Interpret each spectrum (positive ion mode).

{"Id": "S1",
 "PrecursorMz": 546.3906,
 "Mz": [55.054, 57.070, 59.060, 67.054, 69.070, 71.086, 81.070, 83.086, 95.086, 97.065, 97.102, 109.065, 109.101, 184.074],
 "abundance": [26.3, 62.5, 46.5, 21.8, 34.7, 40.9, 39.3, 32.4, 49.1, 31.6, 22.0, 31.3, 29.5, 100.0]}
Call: Tentative formulas, best first: C31H52N3O5+ 0.08. By mass alone: 109.101 C8H13+, 109.065 C7H9O+, 97.102 C7H13+, 97.065 C6H9O+, 95.086 C7H11+, 83.086 C6H11+, 81.070 C6H9+, 71.086 C5H11+, 69.070 C5H9+, 67.054 C5H7+, 59.060 C2H7N2+, 57.070 C4H9+, 55.054 C4H7+. RT 16.0 min.

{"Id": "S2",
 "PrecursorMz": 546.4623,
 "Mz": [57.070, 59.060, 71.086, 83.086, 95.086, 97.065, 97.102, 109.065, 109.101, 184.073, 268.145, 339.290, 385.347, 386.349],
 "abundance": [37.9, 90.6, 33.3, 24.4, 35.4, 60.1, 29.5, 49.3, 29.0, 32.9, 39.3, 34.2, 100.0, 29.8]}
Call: Tentative formulas, best first: C33H60N3O3+ 0.51. If right, neutral C33H59N3O3, [M+H]+. Assuming C33H60N3O3+: assigned ions: 385.347 C27H45O+, 339.290 C21H39O3+, 109.101 C8H13+, 109.065 C7H9O+, 97.102 C7H13+, 97.065 C6H9O+, 95.086 C7H11+, 83.086 C6H11+, 71.086 C5H11+, 59.060 C2H7N2+, 57.070 C4H9+. RT 16.0 min.

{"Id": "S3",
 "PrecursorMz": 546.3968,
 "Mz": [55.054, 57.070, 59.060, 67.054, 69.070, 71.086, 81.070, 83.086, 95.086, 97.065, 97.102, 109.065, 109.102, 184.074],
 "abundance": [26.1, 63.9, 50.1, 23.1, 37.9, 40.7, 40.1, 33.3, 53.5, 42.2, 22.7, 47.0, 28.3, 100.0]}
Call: Tentative formulas, best first: C27H57NNaO8+ 0.08. By mass alone: 109.102 C8H13+, 109.065 C7H9O+, 97.102 C7H13+, 97.065 C6H9O+, 95.086 C7H11+, 83.086 C6H11+, 81.070 C6H9+, 71.086 C5H11+, 69.070 C5H9+, 67.054 C5H7+, 59.060 C2H7N2+, 57.070 C4H9+, 55.054 C4H7+. RT 16.0 min.

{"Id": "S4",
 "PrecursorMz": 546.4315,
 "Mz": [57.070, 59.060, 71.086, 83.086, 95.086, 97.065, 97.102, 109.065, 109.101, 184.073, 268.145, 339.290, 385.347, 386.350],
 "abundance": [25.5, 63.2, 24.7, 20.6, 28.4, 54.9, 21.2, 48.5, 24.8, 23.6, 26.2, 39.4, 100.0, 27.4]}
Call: By mass alone: 109.101 C8H13+, 109.065 C7H9O+, 97.102 C7H13+, 97.065 C6H9O+, 95.086 C7H11+, 83.086 C6H11+, 71.086 C5H11+, 59.060 C2H7N2+, 57.070 C4H9+. RT 16.0 min.

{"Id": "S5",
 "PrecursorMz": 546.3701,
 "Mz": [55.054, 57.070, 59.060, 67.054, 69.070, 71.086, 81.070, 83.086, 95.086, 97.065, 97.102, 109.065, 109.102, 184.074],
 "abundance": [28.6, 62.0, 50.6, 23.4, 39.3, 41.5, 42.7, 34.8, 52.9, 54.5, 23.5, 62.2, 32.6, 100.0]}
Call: Tentative formulas, best first: C32H53NO4P+ 0.61. Assuming C32H53NO4P+: fragments: 184.074 C5H15NO4P+, 109.102 C8H13+, 109.065 C7H9O+, 97.102 C7H13+, 97.065 C6H9O+, 95.086 C7H11+, 83.086 C6H11+, 81.070 C6H9+, 71.086 C5H11+, 69.070 C5H9+, 67.054 C5H7+, 57.070 C4H9+, 55.054 C4H7+. RT 16.0 min.

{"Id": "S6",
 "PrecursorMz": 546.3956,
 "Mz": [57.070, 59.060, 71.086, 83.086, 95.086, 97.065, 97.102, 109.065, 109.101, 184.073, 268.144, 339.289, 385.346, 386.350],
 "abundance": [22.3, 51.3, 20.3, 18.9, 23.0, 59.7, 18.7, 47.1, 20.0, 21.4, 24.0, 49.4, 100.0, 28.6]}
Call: By mass alone: 109.101 C8H13+, 109.065 C7H9O+, 97.102 C7H13+, 97.065 C6H9O+, 95.086 C7H11+, 83.086 C6H11+, 71.086 C5H11+, 59.060 C2H7N2+, 57.070 C4H9+. RT 16.0 min.

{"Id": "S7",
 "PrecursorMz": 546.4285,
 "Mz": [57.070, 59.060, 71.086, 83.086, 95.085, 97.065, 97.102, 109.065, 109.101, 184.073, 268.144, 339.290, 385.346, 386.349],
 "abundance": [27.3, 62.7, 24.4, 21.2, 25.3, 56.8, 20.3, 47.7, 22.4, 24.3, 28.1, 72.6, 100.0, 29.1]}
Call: By mass alone: 109.101 C8H13+, 109.065 C7H9O+, 97.102 C7H13+, 97.065 C6H9O+, 95.085 C7H11+, 83.086 C6H11+, 71.086 C5H11+, 59.060 C2H7N2+, 57.070 C4H9+. RT 16.0 min.

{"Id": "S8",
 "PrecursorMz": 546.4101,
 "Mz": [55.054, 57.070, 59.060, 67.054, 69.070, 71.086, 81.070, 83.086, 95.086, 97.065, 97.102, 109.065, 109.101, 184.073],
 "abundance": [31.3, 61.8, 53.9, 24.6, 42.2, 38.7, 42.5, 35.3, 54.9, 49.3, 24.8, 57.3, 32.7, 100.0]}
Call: By mass alone: 109.101 C8H13+, 109.065 C7H9O+, 97.102 C7H13+, 97.065 C6H9O+, 95.086 C7H11+, 83.086 C6H11+, 81.070 C6H9+, 71.086 C5H11+, 69.070 C5H9+, 67.054 C5H7+, 59.060 C2H7N2+, 57.070 C4H9+, 55.054 C4H7+. RT 16.0 min.

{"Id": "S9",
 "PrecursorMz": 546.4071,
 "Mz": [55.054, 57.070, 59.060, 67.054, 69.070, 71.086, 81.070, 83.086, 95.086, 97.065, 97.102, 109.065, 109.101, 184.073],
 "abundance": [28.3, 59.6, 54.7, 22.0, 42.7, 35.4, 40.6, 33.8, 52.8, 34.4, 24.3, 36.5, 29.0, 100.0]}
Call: By mass alone: 109.101 C8H13+, 109.065 C7H9O+, 97.102 C7H13+, 97.065 C6H9O+, 95.086 C7H11+, 83.086 C6H11+, 81.070 C6H9+, 71.086 C5H11+, 69.070 C5H9+, 67.054 C5H7+, 59.060 C2H7N2+, 57.070 C4H9+, 55.054 C4H7+. RT 16.0 min.

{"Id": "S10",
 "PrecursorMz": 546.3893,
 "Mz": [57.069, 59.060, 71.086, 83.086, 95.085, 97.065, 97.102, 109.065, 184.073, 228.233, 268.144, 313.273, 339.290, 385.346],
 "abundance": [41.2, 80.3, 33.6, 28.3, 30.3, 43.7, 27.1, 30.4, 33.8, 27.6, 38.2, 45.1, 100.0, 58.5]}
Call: Tentative formulas, best first: C31H52N3O5+ 0.51. Assuming C31H52N3O5+: fragments: 385.346 C27H45O+, 339.290 C21H39O3+, 313.273 C19H37O3+, 268.144 C16H18N3O+, 228.233 C14H30NO+, 109.065 C7H9O+, 97.102 C7H13+, 97.065 C6H9O+, 95.085 C7H11+, 83.086 C6H11+, 71.086 C5H11+, 59.060 C2H7N2+, 57.069 C4H9+. RT 16.1 min.

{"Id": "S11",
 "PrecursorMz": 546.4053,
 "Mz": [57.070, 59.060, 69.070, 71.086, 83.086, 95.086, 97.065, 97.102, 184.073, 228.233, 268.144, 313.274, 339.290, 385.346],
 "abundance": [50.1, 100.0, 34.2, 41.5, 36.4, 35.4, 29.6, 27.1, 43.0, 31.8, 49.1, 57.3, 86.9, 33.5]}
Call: By mass alone: 97.102 C7H13+, 97.065 C6H9O+, 95.086 C7H11+, 83.086 C6H11+, 71.086 C5H11+, 69.070 C5H9+, 59.060 C2H7N2+, 57.070 C4H9+. RT 16.1 min.

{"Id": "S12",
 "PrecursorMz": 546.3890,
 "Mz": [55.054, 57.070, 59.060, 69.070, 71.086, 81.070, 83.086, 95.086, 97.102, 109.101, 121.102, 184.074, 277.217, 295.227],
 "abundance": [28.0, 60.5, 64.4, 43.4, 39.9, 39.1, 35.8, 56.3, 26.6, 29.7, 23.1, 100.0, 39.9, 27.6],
 "annotation": ["C4H7+", "C4H9+", "", "C5H9+", "C5H11+", "C6H9+", "C6H11+", "C7H11+", "C7H13+", "C8H13+", "C9H13+", "", "C18H29O2+", "C18H31O3+"]}
Call: Ion formula probably C27H58NNaO6P+. This spectrum alone may not be enough to confirm it. Confidence 0.54. RT 16.1 min.

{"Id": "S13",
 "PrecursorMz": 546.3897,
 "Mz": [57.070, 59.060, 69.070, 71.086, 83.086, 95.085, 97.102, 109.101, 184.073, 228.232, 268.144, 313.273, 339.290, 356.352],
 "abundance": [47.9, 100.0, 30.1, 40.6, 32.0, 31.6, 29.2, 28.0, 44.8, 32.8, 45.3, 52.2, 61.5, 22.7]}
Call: Tentative formulas, best first: C31H52N3O5+ 0.56. Assuming C31H52N3O5+: assigned ions: 356.352 C22H46NO2+, 339.290 C21H39O3+, 313.273 C19H37O3+, 268.144 C16H18N3O+, 228.232 C14H30NO+, 109.101 C8H13+, 97.102 C7H13+, 95.085 C7H11+, 83.086 C6H11+, 71.086 C5H11+, 69.070 C5H9+, 59.060 C2H7N2+, 57.070 C4H9+. RT 16.1 min.

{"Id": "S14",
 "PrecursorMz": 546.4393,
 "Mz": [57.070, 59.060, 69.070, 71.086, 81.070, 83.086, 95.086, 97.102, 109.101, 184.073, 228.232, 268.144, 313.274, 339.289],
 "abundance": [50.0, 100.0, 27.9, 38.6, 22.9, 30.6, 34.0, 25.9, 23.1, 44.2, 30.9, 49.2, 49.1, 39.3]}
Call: By mass alone: 109.101 C8H13+, 97.102 C7H13+, 95.086 C7H11+, 83.086 C6H11+, 81.070 C6H9+, 71.086 C5H11+, 69.070 C5H9+, 59.060 C2H7N2+, 57.070 C4H9+. RT 16.1 min.

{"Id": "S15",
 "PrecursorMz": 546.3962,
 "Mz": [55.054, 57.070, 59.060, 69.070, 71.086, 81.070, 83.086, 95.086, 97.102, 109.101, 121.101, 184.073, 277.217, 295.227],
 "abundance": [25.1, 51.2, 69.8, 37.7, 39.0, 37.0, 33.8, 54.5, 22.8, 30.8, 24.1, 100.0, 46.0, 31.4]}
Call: By mass alone: 121.101 C9H13+, 109.101 C8H13+, 97.102 C7H13+, 95.086 C7H11+, 83.086 C6H11+, 81.070 C6H9+, 71.086 C5H11+, 69.070 C5H9+, 59.060 C2H7N2+, 57.070 C4H9+, 55.054 C4H7+. RT 16.1 min.

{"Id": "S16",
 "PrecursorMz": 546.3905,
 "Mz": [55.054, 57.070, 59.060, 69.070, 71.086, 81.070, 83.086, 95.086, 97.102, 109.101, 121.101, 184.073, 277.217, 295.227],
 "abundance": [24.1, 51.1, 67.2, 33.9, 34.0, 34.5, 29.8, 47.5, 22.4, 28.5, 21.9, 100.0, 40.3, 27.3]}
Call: Tentative formulas, best first: C31H52N3O5+ 0.09. By mass alone: 121.101 C9H13+, 109.101 C8H13+, 97.102 C7H13+, 95.086 C7H11+, 83.086 C6H11+, 81.070 C6H9+, 71.086 C5H11+, 69.070 C5H9+, 59.060 C2H7N2+, 57.070 C4H9+, 55.054 C4H7+. RT 16.1 min.

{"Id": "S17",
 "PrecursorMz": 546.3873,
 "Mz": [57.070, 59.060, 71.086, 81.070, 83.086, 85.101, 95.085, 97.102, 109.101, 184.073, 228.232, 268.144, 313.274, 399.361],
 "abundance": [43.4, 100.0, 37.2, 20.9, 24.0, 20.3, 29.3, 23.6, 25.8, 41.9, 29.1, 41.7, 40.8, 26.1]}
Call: By mass alone: 109.101 C8H13+, 97.102 C7H13+, 95.085 C7H11+, 85.101 C6H13+, 83.086 C6H11+, 81.070 C6H9+, 71.086 C5H11+, 59.060 C2H7N2+, 57.070 C4H9+. RT 16.1 min.

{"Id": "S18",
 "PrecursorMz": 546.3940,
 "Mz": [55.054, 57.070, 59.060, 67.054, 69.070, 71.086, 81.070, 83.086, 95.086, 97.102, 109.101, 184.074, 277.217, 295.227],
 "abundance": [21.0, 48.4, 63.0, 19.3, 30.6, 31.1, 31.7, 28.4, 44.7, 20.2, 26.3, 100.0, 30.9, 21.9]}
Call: By mass alone: 109.101 C8H13+, 97.102 C7H13+, 95.086 C7H11+, 83.086 C6H11+, 81.070 C6H9+, 71.086 C5H11+, 69.070 C5H9+, 67.054 C5H7+, 59.060 C2H7N2+, 57.070 C4H9+, 55.054 C4H7+. RT 16.1 min.

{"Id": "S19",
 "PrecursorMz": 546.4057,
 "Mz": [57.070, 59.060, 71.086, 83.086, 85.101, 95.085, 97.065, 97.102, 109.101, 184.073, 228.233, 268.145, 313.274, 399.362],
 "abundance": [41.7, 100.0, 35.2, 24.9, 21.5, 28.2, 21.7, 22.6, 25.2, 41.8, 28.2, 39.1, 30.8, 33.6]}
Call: By mass alone: 109.101 C8H13+, 97.102 C7H13+, 97.065 C6H9O+, 95.085 C7H11+, 85.101 C6H13+, 83.086 C6H11+, 71.086 C5H11+, 59.060 C2H7N2+, 57.070 C4H9+. RT 16.1 min.

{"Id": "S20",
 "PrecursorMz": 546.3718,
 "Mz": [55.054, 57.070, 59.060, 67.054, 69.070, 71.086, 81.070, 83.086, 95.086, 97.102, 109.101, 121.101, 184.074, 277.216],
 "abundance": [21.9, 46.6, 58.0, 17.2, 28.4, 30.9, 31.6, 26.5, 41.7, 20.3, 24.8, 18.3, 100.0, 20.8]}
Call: By mass alone: 121.101 C9H13+, 109.101 C8H13+, 97.102 C7H13+, 95.086 C7H11+, 83.086 C6H11+, 81.070 C6H9+, 71.086 C5H11+, 69.070 C5H9+, 67.054 C5H7+, 59.060 C2H7N2+, 57.070 C4H9+, 55.054 C4H7+. RT 16.1 min.

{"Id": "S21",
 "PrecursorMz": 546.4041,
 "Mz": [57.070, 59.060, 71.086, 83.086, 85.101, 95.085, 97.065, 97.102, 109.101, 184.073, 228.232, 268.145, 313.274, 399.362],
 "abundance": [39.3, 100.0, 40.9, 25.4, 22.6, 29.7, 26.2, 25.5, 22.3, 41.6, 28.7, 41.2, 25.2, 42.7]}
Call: By mass alone: 109.101 C8H13+, 97.102 C7H13+, 97.065 C6H9O+, 95.085 C7H11+, 85.101 C6H13+, 83.086 C6H11+, 71.086 C5H11+, 59.060 C2H7N2+, 57.070 C4H9+. RT 16.1 min.

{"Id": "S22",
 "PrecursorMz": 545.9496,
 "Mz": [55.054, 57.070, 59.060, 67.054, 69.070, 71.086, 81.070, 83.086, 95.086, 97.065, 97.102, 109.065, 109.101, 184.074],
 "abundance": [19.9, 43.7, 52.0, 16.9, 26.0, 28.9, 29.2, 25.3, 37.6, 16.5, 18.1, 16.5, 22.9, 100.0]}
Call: By mass alone: 109.101 C8H13+, 109.065 C7H9O+, 97.102 C7H13+, 97.065 C6H9O+, 95.086 C7H11+, 83.086 C6H11+, 81.070 C6H9+, 71.086 C5H11+, 69.070 C5H9+, 67.054 C5H7+, 59.060 C2H7N2+, 57.070 C4H9+, 55.054 C4H7+. RT 16.1 min.

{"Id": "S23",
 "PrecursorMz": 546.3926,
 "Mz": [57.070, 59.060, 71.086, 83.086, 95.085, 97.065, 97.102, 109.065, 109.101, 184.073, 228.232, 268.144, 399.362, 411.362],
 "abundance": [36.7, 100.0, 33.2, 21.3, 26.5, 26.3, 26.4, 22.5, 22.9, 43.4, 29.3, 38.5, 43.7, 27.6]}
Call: By mass alone: 109.101 C8H13+, 109.065 C7H9O+, 97.102 C7H13+, 97.065 C6H9O+, 95.085 C7H11+, 83.086 C6H11+, 71.086 C5H11+, 59.060 C2H7N2+, 57.070 C4H9+. RT 16.2 min.

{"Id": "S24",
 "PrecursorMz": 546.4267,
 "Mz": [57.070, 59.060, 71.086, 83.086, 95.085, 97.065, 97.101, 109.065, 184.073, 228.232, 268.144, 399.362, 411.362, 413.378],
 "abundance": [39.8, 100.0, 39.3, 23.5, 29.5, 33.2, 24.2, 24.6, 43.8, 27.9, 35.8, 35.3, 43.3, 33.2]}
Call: By mass alone: 109.065 C7H9O+, 97.101 C7H13+, 97.065 C6H9O+, 95.085 C7H11+, 83.086 C6H11+, 71.086 C5H11+, 59.060 C2H7N2+, 57.070 C4H9+. RT 16.2 min.

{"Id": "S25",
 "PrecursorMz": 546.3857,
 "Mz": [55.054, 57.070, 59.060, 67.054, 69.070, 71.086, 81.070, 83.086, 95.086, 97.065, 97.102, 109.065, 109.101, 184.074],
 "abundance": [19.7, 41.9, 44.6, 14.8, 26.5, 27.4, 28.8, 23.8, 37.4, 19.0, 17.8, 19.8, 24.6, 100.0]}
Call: By mass alone: 109.101 C8H13+, 109.065 C7H9O+, 97.102 C7H13+, 97.065 C6H9O+, 95.086 C7H11+, 83.086 C6H11+, 81.070 C6H9+, 71.086 C5H11+, 69.070 C5H9+, 67.054 C5H7+, 59.060 C2H7N2+, 57.070 C4H9+, 55.054 C4H7+. RT 16.2 min.

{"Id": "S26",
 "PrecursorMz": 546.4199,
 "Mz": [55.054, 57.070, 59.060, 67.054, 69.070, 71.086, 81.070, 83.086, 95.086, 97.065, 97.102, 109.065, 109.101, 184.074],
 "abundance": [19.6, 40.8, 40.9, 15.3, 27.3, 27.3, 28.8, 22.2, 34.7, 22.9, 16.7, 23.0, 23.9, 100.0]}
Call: By mass alone: 109.101 C8H13+, 109.065 C7H9O+, 97.102 C7H13+, 97.065 C6H9O+, 95.086 C7H11+, 83.086 C6H11+, 81.070 C6H9+, 71.086 C5H11+, 69.070 C5H9+, 67.054 C5H7+, 59.060 C2H7N2+, 57.070 C4H9+, 55.054 C4H7+. RT 16.2 min.

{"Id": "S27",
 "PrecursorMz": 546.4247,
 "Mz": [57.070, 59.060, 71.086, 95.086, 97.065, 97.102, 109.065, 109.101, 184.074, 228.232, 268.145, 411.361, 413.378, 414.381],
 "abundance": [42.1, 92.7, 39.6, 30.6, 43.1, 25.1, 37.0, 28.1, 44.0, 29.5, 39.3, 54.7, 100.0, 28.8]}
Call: By mass alone: 109.101 C8H13+, 109.065 C7H9O+, 97.102 C7H13+, 97.065 C6H9O+, 95.086 C7H11+, 71.086 C5H11+, 59.060 C2H7N2+, 57.070 C4H9+. RT 16.2 min.

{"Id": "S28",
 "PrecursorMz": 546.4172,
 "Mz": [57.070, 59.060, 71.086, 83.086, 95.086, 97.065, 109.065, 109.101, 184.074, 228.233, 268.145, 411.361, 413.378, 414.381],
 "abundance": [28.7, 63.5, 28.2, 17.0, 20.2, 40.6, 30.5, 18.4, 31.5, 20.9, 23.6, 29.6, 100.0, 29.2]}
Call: By mass alone: 109.101 C8H13+, 109.065 C7H9O+, 97.065 C6H9O+, 95.086 C7H11+, 83.086 C6H11+, 71.086 C5H11+, 59.060 C2H7N2+, 57.070 C4H9+. RT 16.2 min.

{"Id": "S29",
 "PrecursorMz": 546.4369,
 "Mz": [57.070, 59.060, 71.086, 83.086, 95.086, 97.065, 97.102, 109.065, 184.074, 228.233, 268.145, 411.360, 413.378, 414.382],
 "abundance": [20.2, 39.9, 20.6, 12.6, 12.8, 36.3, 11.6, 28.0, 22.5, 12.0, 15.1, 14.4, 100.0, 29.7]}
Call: Tentative formulas, best first: C31H56N5O3+ 0.29. By mass alone: 109.065 C7H9O+, 97.102 C7H13+, 97.065 C6H9O+, 95.086 C7H11+, 83.086 C6H11+, 71.086 C5H11+, 59.060 C2H7N2+, 57.070 C4H9+. RT 16.2 min.

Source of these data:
Study organism: Water
Study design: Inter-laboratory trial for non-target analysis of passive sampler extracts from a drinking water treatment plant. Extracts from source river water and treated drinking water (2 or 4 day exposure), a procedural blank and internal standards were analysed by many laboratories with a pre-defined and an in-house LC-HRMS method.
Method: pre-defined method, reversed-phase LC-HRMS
Material: river water passive sampler extract
